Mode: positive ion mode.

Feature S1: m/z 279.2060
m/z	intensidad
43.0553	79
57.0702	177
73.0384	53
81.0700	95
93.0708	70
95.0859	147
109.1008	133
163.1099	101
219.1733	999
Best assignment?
Ion C16H27N2O2+, likely [M+H]+ of C16H26N2O2; structure open. Class: Benzene and substituted derivatives. Estimated probability 0.71.
Structure candidates for C16H26N2O2 [M+H]+, most likely first: CN(Cc1cc(C(C)(C)C)c(O)c(C(C)(C)C)c1)N=O (in silico), p=14%; (3,5-ditert-butyl-4-hydroxyphenyl)methylurea, CC(C)(C)c1cc(CNC(N)=O)cc(C(C)(C)C)c1O, p=11%; something else, p=75%

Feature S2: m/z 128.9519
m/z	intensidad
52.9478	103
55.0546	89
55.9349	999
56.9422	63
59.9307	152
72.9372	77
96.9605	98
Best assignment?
Likely inorganic or metal-containing ion. Estimated probability 0.80.

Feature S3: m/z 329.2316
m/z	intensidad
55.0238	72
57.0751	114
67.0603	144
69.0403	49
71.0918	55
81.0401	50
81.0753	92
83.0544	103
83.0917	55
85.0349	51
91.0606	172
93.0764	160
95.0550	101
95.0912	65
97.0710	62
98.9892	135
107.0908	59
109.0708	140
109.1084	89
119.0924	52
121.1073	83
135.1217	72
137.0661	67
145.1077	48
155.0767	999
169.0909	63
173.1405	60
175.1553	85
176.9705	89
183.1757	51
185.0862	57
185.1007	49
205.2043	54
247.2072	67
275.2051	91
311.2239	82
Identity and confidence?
The ion is C18H33O5+. A better scan would help confirm this. Much of the strong signal is not assigned to this ion.

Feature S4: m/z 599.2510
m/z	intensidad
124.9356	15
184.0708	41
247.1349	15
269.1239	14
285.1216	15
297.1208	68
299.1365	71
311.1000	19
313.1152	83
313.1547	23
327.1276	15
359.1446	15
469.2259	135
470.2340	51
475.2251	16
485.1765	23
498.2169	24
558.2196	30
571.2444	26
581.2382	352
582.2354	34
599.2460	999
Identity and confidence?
Losses from the precursor: H2O to 581.2382. Best ion formula, uncertain: C33H35N4O7+. Estimated probability 0.55.

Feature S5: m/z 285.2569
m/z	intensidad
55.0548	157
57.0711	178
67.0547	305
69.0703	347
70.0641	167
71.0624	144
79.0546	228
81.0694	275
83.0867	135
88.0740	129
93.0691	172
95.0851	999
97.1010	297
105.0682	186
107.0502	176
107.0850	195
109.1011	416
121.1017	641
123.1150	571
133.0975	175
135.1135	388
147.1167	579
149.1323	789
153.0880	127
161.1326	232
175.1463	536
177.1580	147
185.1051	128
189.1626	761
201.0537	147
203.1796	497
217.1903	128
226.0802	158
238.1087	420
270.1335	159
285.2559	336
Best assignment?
Low-mass fragments fit 149.1323 C11H17+, 147.1167 C11H15+, 121.1017 C9H13+, 109.1011 C8H13+, 95.0851 C7H11+.

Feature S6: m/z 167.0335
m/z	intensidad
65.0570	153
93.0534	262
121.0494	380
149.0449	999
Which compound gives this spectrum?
Likely siloxane background ion. Estimated probability 0.95.

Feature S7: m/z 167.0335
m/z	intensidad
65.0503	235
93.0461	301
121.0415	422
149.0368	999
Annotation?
Likely siloxane background ion. A better scan would help confirm this. Estimated probability 0.91.

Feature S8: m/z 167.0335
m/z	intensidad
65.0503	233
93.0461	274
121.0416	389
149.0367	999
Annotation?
Likely siloxane background ion. A better scan would help confirm this. Estimated probability 0.91.

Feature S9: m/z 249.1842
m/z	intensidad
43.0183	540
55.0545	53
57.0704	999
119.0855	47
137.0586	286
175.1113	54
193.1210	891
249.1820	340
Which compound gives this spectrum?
Losses from the precursor: C4H8 to 193.1210. Fragments: 193.1210 C12H17O2+, 175.1113 C12H15O+, 137.0586 C8H9O2+, 57.0704 C4H9+, 55.0545 C4H7+, 43.0183 C2H3O+. Likely 3',5'-Bis(tert-butyl)-4'-hydroxyacetophenone, CC(=O)c1cc(C(C)(C)C)c(O)c(C(C)(C)C)c1 (C16H24O2, [M+H]+). Estimated probability 0.79.
Structure candidates for C16H24O2 [M+H]+, most likely first: 3',5'-Bis(tert-butyl)-4'-hydroxyacetophenone, CC(=O)c1cc(C(C)(C)C)c(O)c(C(C)(C)C)c1, p=79%; 1-(2,3-ditert-butyl-4-hydroxyphenyl)ethanone, CC(=O)c1ccc(O)c(C(C)(C)C)c1C(C)(C)C, p=3%; something else, p=18%

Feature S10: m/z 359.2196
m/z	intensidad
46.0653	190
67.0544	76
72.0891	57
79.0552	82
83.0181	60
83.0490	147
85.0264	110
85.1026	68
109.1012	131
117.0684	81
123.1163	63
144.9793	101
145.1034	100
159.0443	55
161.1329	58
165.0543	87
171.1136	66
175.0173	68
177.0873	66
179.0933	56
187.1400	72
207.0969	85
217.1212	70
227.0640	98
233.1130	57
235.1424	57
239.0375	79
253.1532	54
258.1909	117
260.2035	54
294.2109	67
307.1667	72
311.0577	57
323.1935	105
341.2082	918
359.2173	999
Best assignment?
Losses from the precursor: H2O to 341.2082. Best ion formula, uncertain: C20H32NaO4+. Estimated probability 0.66.

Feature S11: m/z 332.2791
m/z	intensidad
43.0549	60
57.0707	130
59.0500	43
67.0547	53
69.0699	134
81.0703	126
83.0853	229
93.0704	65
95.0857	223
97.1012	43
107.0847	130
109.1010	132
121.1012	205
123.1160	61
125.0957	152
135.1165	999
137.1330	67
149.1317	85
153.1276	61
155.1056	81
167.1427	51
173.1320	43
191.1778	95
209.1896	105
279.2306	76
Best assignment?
Fragment formulas: 135.1165 C10H15+, 95.0857 C7H11+, 83.0853 C6H11+. Ion C18H38NO4+, likely [M+NH4]+ of C18H34O4; structure open. Estimated probability 0.85.
Structure candidates for C18H34O4 [M+NH4]+, most likely first: CC(C)CC(C)(C#CC(C)(CC(C)C)OCCO)OCCO, p=29%; something else, p=71%

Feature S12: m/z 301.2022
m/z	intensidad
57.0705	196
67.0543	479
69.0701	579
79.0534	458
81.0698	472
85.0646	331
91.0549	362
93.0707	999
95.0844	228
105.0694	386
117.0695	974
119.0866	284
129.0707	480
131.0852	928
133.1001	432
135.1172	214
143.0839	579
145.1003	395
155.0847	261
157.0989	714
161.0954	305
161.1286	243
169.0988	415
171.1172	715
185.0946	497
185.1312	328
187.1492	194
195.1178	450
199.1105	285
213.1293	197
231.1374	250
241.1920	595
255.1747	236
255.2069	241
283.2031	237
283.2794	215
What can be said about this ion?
Low-mass fragments fit 93.0707 C7H9+, 91.0549 C7H7+, 81.0698 C6H9+, 69.0701 C5H9+, 67.0543 C5H7+. Tentative formulas, best first: C16H29O5+ (score 0.20, explains 75%). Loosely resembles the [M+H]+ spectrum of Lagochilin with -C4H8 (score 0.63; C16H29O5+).

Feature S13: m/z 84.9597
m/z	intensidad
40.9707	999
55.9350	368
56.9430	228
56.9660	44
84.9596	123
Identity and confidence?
Likely inorganic or metal-containing ion. Estimated probability 0.80.

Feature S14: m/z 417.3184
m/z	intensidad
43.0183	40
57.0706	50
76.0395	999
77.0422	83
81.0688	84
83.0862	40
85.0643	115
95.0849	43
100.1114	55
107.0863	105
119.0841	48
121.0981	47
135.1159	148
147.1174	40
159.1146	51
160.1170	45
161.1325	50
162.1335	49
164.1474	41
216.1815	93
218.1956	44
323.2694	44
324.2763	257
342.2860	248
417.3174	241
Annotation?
Losses from the precursor: C2H5NO2 to 342.2860. Low-mass fragments fit 161.1325 C12H17+, 107.0863 C8H11+, 100.1114 C6H14N+, 76.0395 C2H6NO2+, 57.0706 C4H9+.

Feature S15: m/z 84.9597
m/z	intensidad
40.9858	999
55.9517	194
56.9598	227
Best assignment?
Likely inorganic or metal-containing ion. Estimated probability 0.80.

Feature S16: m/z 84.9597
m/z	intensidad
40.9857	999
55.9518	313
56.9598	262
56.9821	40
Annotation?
Likely inorganic or metal-containing ion. Estimated probability 0.80.

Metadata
Organism or sample type: Homo sapiens
MS platform: 6545 Q-TOF LC/MS
Data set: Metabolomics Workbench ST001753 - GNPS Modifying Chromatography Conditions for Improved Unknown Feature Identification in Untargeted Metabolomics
